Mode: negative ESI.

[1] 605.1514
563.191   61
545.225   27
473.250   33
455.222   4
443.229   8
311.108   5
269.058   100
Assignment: Best ion formula, uncertain: C28H29O15-. This scan alone may not settle the call. Some main peaks are unassigned, so the spectrum may be mixed. RT = 5505 s Collision energy 35.

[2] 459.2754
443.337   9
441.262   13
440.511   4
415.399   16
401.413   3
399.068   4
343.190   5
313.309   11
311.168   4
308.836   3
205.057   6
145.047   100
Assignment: Best ion formula, uncertain: C27H39O6-. Some main peaks are unassigned, so the spectrum may be mixed. RT = 5413 s Collision energy 35.

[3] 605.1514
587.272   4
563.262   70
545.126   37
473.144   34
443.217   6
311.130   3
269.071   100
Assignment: Best ion formula, uncertain: C28H29O15-. This scan alone may not settle the call. Some main peaks are unassigned, so the spectrum may be mixed. RT = 5539 s Collision energy 35.

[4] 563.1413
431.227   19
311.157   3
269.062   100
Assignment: Ion C26H27O14-, likely [M-H]- of C26H28O14; structure open. This scan alone may not settle the call. Confidence 0.90. RT = 5434 s Collision energy 35.
Chance of each structure for C26H28O14 [M-H]-: Apiin, O=c1cc(-c2ccc(O)cc2)oc2cc(OC3OC(CO)C(O)C(O)C3OC3OCC(O)(CO)C3O)cc(O)c12 (0.29) | 7-O-[beta-arabinopyranosyl-(1->6)-glucosyl]apigenin, O=c1cc(-c2ccc(O)cc2)oc2cc(OC3OC(COC4OCC(O)C(O)C4O)C(O)C(O)C3O)cc(O)c12 (0.04) | Ambocin, O=c1c(-c2ccc(O)cc2)coc2cc(OC3OC(COC4OCC(O)(CO)C4O)C(O)C(O)C3O)cc(O)c12 (0.03) | O=c1cc(-c2ccc(O)cc2)oc2cc(OC3OC(CO)C(OC4OCC(O)(CO)C4O)C(O)C3O)cc(O)c12 (0.03) | O=c1cc(-c2ccc(O)cc2)oc2cc(OC3OC(CO)C(O)C(O)C3OC3OCC(O)C(O)C3O)cc(O)c12 (0.03) | none of these (0.58)

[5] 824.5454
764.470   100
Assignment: Best ion formula, uncertain: C45H79NO10P-. RT = 5480 s Collision energy 35.

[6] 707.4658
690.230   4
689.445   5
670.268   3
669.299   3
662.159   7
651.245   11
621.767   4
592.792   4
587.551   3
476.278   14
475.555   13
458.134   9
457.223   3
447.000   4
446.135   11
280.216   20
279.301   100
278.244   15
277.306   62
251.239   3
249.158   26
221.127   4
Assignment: Best ion formula, uncertain: C40H68O8P-. This scan alone may not settle the call. Some main peaks are unassigned, so the spectrum may be mixed. RT = 5416 s Collision energy 35.

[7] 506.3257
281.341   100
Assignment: Best ion formula, uncertain: C32H44NO4-. May be an in-source fragment. Some main peaks are unassigned, so the spectrum may be mixed. RT = 5412 s Collision energy 35.

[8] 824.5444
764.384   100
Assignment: Best ion formula, uncertain: C45H79NO10P-. This scan alone may not settle the call. Some main peaks are unassigned, so the spectrum may be mixed. RT = 5346 s Collision energy 35.

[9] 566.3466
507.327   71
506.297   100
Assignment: Best ion formula, uncertain: C27H53NO9P-. This scan alone may not settle the call. RT = 5405 s Collision energy 35.

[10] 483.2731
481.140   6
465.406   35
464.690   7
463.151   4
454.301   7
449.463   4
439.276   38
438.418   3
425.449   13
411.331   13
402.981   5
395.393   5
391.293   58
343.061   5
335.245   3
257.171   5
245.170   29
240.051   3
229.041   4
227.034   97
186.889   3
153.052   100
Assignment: Best ion formula, uncertain: C22H44O9P-. RT = 5321 s Collision energy 35.

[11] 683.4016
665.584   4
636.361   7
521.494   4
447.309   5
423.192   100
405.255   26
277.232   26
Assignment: Best ion formula, uncertain: C36H59O12-. This scan alone may not settle the call. Some main peaks are unassigned, so the spectrum may be mixed. RT = 5378 s Collision energy 35.

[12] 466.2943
449.256   26
269.249   100 <C17H33O2- loss of C5H12NO5P>
Assignment: Likely the lipid LPE 17:0 (C22H46NO7P, [M-H]-). Confidence 0.72. RT = 5341 s Collision energy 35.

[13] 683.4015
666.091   6
665.303   10
664.514   7
636.730   18
636.103   6
615.125   3
450.396   3
449.323   5
447.335   4
423.239   75 <C23H35O7->
407.354   4 <C26H47O3->
405.285   49 <C21H41O7->
277.212   100
261.280   5
253.102   8 <C20H13->
235.207   3
Assignment: Best ion formula, uncertain: C36H59O12-. This scan alone may not settle the call. Confidence 0.77. RT = 5421 s Collision energy 35.

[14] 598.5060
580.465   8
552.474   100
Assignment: Best ion formula, uncertain: C35H68NO6-. Confidence 0.50. RT = 5450 s Collision energy 35.

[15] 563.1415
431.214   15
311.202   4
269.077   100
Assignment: The ion is C26H27O14-. This scan alone may not settle the call. Some main peaks are unassigned, so the spectrum may be mixed. RT = 5533 s Collision energy 35.

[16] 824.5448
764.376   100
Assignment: Best ion formula, uncertain: C45H79NO10P-. Some main peaks are unassigned, so the spectrum may be mixed. RT = 5517 s Collision energy 35.

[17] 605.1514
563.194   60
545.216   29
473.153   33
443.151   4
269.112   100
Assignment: Best ion formula, uncertain: C28H29O15-. This scan alone may not settle the call. Some main peaks are unassigned, so the spectrum may be mixed. RT = 5436 s Collision energy 35.

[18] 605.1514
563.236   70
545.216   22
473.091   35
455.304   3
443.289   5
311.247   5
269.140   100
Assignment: Best ion formula, uncertain: C28H29O15-. This scan alone may not settle the call. RT = 5334 s Collision energy 35.

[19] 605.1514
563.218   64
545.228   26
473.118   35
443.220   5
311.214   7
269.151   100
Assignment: Best ion formula, uncertain: C28H29O15-. This scan alone may not settle the call. Some main peaks are unassigned, so the spectrum may be mixed. RT = 5399 s Collision energy 35.

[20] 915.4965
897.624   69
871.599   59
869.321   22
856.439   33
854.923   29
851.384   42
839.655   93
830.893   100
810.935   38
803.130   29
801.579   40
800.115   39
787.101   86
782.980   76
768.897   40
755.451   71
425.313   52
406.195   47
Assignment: Best ion formula, uncertain: C46H75O18-. This ion alone may not settle the call. Some main peaks are unassigned, so the spectrum may be mixed. RT = 5481 s Collision energy 35.

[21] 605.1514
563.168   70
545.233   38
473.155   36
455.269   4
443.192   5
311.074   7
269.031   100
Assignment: Best ion formula, uncertain: C28H29O15-. This scan alone may not settle the call. Some main peaks are unassigned, so the spectrum may be mixed. RT = 5471 s Collision energy 35.

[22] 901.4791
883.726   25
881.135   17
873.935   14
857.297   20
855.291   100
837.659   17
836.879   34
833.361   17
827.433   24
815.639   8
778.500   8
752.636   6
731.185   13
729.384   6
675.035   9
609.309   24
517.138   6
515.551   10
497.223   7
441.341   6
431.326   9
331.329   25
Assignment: Best ion formula, uncertain: C45H73O18-. This scan alone may not settle the call. Some main peaks are unassigned, so the spectrum may be mixed. RT = 5344 s Collision energy 35.

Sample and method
Listed for the study as a whole: Petroselinum crispum, blank sample
Acquired on: LTQ-FT (Thermo Fisher Scientific)
This injection: treatment: greenhouse grown, 34S labeled; tissue: shoot; organism: Petroselinum crispum; cultivar: Paramount
Project: LC-MS analysis of parsley
